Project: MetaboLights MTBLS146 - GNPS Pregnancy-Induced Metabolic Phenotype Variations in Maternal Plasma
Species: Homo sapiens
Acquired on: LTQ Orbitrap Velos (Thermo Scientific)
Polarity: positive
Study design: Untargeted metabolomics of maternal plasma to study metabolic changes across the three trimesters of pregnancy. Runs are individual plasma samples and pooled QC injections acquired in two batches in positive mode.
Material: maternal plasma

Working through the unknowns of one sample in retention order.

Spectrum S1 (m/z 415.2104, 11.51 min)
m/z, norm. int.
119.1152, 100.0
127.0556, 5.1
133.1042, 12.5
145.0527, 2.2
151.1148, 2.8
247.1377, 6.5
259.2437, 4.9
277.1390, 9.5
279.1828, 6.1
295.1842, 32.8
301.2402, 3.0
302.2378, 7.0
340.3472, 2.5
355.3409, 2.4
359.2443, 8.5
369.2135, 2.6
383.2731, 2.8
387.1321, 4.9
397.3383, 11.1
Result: Ion formula probably C24H31O6+. This scan alone may not settle the call. Some main peaks are unassigned, so the spectrum may be mixed.

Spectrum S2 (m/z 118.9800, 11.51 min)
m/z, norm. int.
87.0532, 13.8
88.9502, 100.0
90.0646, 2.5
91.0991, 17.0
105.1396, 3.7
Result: Reads as inorganic or metal-containing ion. This scan alone may not settle the call.

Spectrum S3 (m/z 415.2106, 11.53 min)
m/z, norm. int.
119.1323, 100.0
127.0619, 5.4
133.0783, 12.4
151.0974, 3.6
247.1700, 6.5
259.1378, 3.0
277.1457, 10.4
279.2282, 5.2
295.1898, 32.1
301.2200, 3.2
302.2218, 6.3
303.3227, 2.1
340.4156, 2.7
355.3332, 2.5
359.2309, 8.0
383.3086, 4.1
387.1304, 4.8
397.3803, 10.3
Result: Ion formula probably C24H31O6+. This scan alone may not settle the call. Some main peaks are unassigned, so the spectrum may be mixed.

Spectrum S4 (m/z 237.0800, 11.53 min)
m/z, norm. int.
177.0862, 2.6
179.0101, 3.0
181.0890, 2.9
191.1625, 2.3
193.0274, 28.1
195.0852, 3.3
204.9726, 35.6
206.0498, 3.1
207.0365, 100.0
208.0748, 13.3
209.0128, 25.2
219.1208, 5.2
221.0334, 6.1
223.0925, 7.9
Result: Reads as siloxane background ion. This scan alone may not settle the call.

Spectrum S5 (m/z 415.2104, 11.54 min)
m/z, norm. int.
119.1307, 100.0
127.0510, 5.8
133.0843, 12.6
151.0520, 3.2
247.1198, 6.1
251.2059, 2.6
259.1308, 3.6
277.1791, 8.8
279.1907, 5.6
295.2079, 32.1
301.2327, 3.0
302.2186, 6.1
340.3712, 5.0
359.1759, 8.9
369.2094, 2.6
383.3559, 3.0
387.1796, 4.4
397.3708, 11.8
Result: Ion formula probably C24H31O6+. This scan alone may not settle the call. Some main peaks are unassigned, so the spectrum may be mixed.

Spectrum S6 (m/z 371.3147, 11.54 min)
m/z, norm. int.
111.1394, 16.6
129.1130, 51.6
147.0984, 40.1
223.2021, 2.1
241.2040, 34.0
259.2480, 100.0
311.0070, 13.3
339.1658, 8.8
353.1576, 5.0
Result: Ion formula probably C22H43O4+. This scan alone may not settle the call. Some main peaks are unassigned, so the spectrum may be mixed.

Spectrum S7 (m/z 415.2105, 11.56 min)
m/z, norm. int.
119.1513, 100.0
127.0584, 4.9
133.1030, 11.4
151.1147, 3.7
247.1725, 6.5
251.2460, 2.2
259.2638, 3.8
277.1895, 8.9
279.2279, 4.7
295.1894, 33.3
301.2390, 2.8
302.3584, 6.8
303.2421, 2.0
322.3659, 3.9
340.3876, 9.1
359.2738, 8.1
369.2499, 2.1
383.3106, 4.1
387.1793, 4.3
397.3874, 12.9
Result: Ion formula probably C24H31O6+. This scan alone may not settle the call. Some main peaks are unassigned, so the spectrum may be mixed.

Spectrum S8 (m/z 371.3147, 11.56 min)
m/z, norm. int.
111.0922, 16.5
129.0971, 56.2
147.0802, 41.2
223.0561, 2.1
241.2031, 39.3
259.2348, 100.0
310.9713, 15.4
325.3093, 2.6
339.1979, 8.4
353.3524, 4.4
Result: Ion formula probably C22H43O4+. This scan alone may not settle the call. Some main peaks are unassigned, so the spectrum may be mixed.

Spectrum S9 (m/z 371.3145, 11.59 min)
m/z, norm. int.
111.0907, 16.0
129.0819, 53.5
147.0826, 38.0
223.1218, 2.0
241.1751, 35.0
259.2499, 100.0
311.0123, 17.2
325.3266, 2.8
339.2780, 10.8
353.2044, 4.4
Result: Ion formula probably C22H43O4+. This scan alone may not settle the call. Some main peaks are unassigned, so the spectrum may be mixed.

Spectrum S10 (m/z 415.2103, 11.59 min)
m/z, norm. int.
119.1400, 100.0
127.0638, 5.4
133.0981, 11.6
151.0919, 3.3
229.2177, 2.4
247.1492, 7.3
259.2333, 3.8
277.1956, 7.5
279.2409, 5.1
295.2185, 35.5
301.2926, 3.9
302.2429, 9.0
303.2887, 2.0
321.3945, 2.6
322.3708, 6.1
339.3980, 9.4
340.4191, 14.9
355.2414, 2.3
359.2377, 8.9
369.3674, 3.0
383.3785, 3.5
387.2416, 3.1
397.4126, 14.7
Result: Ion formula probably C24H31O6+. This scan alone may not settle the call. Some main peaks are unassigned, so the spectrum may be mixed.

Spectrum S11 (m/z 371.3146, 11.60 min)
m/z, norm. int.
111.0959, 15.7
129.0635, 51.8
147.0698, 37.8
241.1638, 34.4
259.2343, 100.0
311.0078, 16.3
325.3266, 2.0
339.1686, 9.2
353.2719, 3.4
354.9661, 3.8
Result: Ion formula probably C22H43O4+. This scan alone may not settle the call. Some main peaks are unassigned, so the spectrum may be mixed.

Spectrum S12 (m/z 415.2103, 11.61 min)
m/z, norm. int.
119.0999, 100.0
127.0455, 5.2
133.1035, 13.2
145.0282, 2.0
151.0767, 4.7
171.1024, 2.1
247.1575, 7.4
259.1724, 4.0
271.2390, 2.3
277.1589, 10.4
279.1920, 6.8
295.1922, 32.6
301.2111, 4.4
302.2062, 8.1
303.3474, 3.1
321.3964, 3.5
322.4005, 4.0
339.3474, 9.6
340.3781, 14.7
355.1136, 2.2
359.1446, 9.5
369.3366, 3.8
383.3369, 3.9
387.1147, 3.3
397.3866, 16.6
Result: Ion formula probably C24H31O6+. This scan alone may not settle the call. Some main peaks are unassigned, so the spectrum may be mixed.

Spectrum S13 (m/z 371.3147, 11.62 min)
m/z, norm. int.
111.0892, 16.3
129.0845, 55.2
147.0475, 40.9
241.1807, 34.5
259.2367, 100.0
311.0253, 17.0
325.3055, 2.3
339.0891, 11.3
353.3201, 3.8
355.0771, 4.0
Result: Ion formula probably C22H43O4+. This scan alone may not settle the call. Some main peaks are unassigned, so the spectrum may be mixed.

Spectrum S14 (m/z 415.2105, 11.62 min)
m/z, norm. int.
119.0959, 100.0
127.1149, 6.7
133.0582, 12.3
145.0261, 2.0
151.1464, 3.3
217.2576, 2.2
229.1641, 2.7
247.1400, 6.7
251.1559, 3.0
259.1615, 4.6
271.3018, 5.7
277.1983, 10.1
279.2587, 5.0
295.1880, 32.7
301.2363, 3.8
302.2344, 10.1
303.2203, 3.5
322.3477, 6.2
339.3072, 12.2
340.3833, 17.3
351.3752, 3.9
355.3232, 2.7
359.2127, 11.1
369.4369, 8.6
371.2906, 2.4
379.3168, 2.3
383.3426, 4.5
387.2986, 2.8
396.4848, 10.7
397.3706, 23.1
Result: Ion formula probably C24H31O6+. This scan alone may not settle the call. Some main peaks are unassigned, so the spectrum may be mixed.

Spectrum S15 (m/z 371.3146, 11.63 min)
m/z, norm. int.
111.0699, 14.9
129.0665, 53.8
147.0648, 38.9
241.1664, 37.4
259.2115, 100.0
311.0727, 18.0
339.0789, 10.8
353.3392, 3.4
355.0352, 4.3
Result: Ion formula probably C22H43O4+. This scan alone may not settle the call. Some main peaks are unassigned, so the spectrum may be mixed.
